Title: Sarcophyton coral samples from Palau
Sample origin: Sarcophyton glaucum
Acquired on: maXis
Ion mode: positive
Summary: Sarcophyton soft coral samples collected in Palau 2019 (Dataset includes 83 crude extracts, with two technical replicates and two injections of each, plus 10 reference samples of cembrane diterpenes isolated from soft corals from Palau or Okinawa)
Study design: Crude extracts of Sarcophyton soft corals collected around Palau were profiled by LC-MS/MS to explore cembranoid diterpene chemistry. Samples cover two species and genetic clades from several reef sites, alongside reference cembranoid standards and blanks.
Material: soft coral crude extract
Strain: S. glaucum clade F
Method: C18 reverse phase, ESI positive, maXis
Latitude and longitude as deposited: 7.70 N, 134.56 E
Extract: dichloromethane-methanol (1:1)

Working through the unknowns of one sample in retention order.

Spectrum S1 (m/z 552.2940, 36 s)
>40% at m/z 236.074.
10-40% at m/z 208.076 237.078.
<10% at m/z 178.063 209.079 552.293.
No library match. Candidate ion formulas, none certain: C30H43NNaO7+ (score 0.52, explains 95%). If right, neutral C30H43NO7, [M+Na]+. Under C30H43NNaO7+: main product ions: 236.074 C6H15NNaO7+, 208.076 C14H10NO+.

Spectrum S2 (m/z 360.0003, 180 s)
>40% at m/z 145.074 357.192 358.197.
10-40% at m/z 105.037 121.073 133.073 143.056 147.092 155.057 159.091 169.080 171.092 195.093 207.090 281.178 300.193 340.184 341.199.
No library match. No confident formula.

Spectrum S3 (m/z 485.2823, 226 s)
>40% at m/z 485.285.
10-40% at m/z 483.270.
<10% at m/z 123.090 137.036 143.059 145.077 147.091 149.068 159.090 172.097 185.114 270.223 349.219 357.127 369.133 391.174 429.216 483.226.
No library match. No confident formula. Fragments with one fitting formula: 172.097 C8H14NO3+.
